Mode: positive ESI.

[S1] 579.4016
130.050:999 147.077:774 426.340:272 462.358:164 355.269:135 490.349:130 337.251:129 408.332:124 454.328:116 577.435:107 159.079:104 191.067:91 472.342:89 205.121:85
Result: Ion formula probably C32H55N2O7+. Confidence 0.74. It comes off at 290 s.
Fragment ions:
- 462.358: C28H48NO4+
- 426.340: C28H44NO2+
- 408.332: C21H46NO6+
- 355.269: C24H35O2+
- 337.251: C19H33N2O3+
- 205.121: C8H17N2O4+
- 191.067: C6H11N2O5+
- 159.079: C6H11N2O3+
- 147.077: C5H11N2O3+
- 130.050: C5H8NO3+

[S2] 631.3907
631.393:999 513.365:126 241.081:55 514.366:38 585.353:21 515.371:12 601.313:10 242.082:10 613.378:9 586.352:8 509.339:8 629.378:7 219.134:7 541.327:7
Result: Ion formula probably C33H56N2NaO8+. Another ion of the same compound would help confirm this. Confidence 0.71. It comes off at 294 s.
Fragment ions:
- 631.393: precursor
- 585.353: C31H50N2NaO7+

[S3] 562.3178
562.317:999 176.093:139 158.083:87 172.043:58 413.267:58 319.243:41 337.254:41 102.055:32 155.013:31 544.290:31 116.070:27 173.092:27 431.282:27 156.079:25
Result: Likely Met-CA, CSCCC(NC(=O)CCC(C)C1CCC2C3C(O)CC4CC(O)CCC4(C)C3CC(O)C12C)C(=O)O or a close isomer (C29H49NO6S, [M+Na]+). Class: Steroids and steroid derivatives. This scan alone may not settle the call. Confidence 0.82. It comes off at 299 s.
Fragment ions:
- 562.317: precursor
- 176.093: C7H14NO4+
- 172.043: C7H10NO2S+
- 158.083: C7H12NO3+
- 156.079: C9H11NNa+
- 116.070: C5H10NO2+
- 102.055: C4H8NO2+

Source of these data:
Mass spectrometer: maXis
Method: maXis Q-ToF LC-MS/MS
Run type: standard
Material: synthetic conjugated bile acid mixture (bile acids CA, CDCA, DCA, HDCA, UDCA, muricholic acids with amino acids)
Title: Synthetic Conjugated Bile Acid Mixtures qtof
Tags: bile acids, synthesis, standards
